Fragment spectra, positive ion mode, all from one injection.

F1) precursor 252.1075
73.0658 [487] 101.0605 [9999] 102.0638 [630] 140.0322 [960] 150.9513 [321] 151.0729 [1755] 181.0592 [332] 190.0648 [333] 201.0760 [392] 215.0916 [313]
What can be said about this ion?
C9H18NO7+; most likely C9H14O7 as [M+NH4]+. No structure assigned. Confidence 0.79. It comes off at 155 s.
Peaks: 101.0605 = C5H9O2+; 73.0658 = C4H9O+

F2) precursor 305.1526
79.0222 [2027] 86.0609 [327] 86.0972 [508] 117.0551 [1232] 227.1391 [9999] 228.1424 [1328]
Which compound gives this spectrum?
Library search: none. Formula candidates: C13H25N2O4S+ (score 0.76, explains 89%). Top candidate: [M+H]+ of C13H24N2O4S. Under C13H25N2O4S+: fragment formulas: 227.1391 C11H19N2O3+, 117.0551 C5H9O3+, 86.0972 C5H12N+, 79.0222 C2H7OS+. It comes off at 156 s.

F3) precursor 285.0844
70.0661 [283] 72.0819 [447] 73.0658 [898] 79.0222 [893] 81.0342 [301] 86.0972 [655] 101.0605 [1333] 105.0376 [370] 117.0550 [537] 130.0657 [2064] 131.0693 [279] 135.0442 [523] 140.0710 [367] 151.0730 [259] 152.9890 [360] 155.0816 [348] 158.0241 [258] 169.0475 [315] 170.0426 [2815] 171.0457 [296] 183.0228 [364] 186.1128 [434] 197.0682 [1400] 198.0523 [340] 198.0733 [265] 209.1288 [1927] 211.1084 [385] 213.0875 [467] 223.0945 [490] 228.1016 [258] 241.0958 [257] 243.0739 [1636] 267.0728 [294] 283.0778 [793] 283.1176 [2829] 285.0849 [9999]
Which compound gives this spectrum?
C13H14N2NaO4+; most likely C13H14N2O4 as [M+Na]+. No structure assigned. Confidence 0.78. It comes off at 156 s.
Peaks: 243.0739 = C11H12N2NaO3+ (C2H2O lost); 241.0958 = C12H14N2NaO2+ (CO2 lost); 213.0875 = C9H13N2O4+ (C4HNa lost); 198.0523 = C10H9NNaO2+ (C3H5NO2 lost); 197.0682 = C10H10N2NaO+ (C3H4O3 lost); 170.0426 = C5H9NNaO4+; 169.0475 = C6H10NaO4+; 155.0816 = C7H11N2O2+; 140.0710 = C7H10NO2+; 135.0442 = C8H7O2+; 130.0657 = C9H8N+; 117.0550 = C5H9O3+; 101.0605 = C5H9O2+; 81.0342 = C5H5O+; 73.0658 = C4H9O+; 72.0819 = C4H10N+; 70.0661 = C4H8N+

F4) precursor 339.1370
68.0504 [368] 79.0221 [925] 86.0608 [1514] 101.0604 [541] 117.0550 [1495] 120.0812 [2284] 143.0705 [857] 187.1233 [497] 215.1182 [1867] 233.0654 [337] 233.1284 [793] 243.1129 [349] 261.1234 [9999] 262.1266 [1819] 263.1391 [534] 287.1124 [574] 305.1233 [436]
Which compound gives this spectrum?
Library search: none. Formula candidates: C16H23N2O4S+ (score 0.47, explains 90%). Fragments with one fitting formula: 120.0812 C8H10N+, 117.0550 C5H9O3+, 101.0604 C5H9O2+, 86.0608 C4H8NO+. Commonly read as 120.0812 (phenylalanine immonium), though other structures fit. It comes off at 157 s.

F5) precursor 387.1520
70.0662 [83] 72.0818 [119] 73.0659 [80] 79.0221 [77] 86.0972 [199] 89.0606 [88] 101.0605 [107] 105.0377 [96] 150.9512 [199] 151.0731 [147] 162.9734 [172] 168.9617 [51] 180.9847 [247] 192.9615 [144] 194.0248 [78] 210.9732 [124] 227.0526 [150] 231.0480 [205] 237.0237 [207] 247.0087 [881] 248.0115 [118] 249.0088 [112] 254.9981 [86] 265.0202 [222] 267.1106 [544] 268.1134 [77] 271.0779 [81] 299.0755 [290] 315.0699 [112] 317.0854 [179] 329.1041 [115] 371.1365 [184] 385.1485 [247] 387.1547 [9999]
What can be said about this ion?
Composition C18H24N2NaO6+; not identified further. Another ion of the same compound would help confirm this. It comes off at 157 s.

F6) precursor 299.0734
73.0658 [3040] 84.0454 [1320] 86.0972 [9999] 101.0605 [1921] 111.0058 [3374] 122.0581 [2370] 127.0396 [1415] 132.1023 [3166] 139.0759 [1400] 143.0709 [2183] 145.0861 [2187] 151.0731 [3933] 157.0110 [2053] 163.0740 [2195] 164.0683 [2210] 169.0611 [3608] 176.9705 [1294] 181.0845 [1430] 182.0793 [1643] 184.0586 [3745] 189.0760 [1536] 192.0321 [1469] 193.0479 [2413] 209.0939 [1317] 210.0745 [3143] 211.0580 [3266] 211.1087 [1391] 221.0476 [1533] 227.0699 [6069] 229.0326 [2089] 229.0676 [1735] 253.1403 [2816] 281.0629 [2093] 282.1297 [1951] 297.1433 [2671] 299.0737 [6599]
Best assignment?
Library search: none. No formula scored well. Losses from the precursor: H2O to 281.0629. Fragments with one fitting formula: 143.0709 C7H11O3+, 127.0396 C6H7O3+, 101.0605 C5H9O2+, 86.0972 C5H12N+, 84.0454 C4H6NO+, 73.0658 C4H9O+. Commonly read as 86.0972 (leucine or isoleucine immonium), though other structures fit. It comes off at 157 s.

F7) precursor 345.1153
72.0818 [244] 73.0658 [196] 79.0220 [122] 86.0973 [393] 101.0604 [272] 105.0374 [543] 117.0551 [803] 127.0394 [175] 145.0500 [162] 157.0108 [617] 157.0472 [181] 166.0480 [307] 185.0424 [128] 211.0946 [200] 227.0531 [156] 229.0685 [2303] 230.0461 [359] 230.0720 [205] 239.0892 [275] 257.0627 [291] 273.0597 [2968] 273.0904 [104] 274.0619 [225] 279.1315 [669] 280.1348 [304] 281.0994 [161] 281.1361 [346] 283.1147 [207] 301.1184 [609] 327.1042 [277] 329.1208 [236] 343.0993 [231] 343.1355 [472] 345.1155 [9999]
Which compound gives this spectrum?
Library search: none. No formula scored well. Fragments with one fitting formula: 127.0394 C6H7O3+, 117.0551 C5H9O3+, 101.0604 C5H9O2+, 86.0973 C5H12N+, 73.0658 C4H9O+. It comes off at 157 s.

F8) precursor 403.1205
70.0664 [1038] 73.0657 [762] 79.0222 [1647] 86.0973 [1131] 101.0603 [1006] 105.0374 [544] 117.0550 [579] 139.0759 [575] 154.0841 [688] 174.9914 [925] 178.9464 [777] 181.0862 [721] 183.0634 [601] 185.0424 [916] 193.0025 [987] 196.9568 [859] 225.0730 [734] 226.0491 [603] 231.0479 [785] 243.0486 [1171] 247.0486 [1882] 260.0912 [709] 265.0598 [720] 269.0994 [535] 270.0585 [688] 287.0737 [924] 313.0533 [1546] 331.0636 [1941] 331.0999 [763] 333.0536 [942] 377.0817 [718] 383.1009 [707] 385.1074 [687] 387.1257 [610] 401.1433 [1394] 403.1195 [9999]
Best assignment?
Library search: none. No formula scored well. Fragments with one fitting formula: 117.0550 C5H9O3+, 101.0603 C5H9O2+, 86.0973 C5H12N+, 73.0657 C4H9O+. Commonly read as 86.0973 (leucine or isoleucine immonium), though other structures fit. It comes off at 157 s.

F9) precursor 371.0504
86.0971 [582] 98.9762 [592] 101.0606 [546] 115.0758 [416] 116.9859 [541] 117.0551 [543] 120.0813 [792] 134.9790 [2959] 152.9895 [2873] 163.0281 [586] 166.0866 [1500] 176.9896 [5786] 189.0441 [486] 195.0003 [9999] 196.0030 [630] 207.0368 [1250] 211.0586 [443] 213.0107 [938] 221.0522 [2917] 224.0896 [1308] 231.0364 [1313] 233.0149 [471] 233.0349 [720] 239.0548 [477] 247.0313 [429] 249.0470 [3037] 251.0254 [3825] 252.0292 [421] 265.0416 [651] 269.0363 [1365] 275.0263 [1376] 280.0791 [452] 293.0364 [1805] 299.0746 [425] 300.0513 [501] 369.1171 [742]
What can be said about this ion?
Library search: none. No formula scored well. Fragments with one fitting formula: 120.0813 C8H10N+, 117.0551 C5H9O3+, 101.0606 C5H9O2+, 86.0971 C5H12N+. It comes off at 157 s.

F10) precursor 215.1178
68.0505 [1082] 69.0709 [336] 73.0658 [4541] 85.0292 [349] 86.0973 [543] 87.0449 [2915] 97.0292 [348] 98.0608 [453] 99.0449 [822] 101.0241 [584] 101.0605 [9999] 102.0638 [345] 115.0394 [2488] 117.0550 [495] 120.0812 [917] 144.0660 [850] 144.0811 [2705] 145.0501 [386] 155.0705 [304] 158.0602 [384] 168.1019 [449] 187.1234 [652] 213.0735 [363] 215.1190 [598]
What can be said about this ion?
Composition C13H15N2O+; not identified further. Another ion of the same compound would help confirm this. Some main peaks are unassigned, so the spectrum may be mixed. It comes off at 157 s.

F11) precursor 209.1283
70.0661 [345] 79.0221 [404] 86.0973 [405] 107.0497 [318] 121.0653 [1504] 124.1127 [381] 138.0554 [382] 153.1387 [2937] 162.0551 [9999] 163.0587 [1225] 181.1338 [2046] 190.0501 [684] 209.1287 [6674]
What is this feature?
Ion formula probably C11H17N2O2+. Another ion of the same compound would help confirm this. It comes off at 158 s.

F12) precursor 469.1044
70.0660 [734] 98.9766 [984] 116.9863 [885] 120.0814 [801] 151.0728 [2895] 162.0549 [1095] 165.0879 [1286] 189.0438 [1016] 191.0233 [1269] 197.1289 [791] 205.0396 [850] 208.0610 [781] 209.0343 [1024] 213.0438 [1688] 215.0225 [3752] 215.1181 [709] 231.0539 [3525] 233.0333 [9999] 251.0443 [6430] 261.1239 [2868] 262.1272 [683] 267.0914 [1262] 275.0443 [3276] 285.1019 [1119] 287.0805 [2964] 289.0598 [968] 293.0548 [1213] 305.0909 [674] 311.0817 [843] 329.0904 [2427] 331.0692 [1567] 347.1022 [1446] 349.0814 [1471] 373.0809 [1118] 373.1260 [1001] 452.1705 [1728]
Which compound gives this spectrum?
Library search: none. No formula scored well. Fragments with one fitting formula: 120.0814 C8H10N+, 70.0660 C4H8N+. It comes off at 158 s.

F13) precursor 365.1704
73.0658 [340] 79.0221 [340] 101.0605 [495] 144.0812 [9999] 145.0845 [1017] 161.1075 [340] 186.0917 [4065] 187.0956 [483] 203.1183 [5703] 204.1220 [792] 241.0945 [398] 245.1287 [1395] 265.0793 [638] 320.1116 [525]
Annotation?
[M+H]+ of C18H24N2O6; a weak lead is CC(=O)NCCc1cn(C2OC(CO)C(O)C(O)C2O)c2ccccc12 or something close to it. Confidence 0.50. It comes off at 158 s.
Peaks: 245.1287 = C14H17N2O2+; 203.1183 = C12H15N2O+; 186.0917 = C12H12NO+; 144.0812 = C10H10N+; 101.0605 = C5H9O2+
Ranked candidates for C18H24N2O6 [M+H]+: CC(=O)NCCc1cn(C2OC(CO)C(O)C(O)C2O)c2ccccc12: 0.29; something else: 0.71

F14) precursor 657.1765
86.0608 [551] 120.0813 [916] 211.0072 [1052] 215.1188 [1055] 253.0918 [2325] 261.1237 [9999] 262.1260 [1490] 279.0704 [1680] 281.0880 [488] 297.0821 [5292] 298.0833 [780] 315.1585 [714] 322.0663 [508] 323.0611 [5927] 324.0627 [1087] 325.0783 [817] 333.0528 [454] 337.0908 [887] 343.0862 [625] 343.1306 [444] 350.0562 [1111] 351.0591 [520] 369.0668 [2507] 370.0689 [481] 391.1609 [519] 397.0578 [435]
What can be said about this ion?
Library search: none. No formula scored well. Fragments with one fitting formula: 120.0813 C8H10N+, 86.0608 C4H8NO+. It comes off at 159 s.

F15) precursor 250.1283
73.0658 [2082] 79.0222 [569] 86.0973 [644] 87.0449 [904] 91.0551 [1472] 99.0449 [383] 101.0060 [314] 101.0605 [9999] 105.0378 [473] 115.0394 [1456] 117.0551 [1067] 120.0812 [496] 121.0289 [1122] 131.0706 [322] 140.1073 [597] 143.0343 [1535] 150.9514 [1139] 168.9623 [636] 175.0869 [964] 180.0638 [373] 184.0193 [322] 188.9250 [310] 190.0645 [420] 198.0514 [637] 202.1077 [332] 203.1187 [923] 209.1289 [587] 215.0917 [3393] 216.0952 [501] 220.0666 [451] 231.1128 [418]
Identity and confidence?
C10H20NO6+; most likely C10H16O6 as [M+NH4]+. No structure assigned. Confidence 0.76. It comes off at 159 s.
Peaks: 215.0917 = C10H15O5+ (H2O + NH3 lost); 121.0289 = C7H5O2+; 117.0551 = C5H9O3+; 115.0394 = C5H7O3+; 101.0605 = C5H9O2+; 91.0551 = C7H7+; 87.0449 = C4H7O2+; 73.0658 = C4H9O+

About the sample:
Sample origin: Fusarium fujikuroi
Mass spectrometer: Q Exactive
Treatment: conditioned medium of R. solanacearum GMI1000 (ralsolamycin producer)
Material: culture extract
Medium: low-nitrogen ICI medium (6 mM NH4NO3)
Dataset: Fusarium
Keywords: Co-Culture 10% ICI 100% ICI
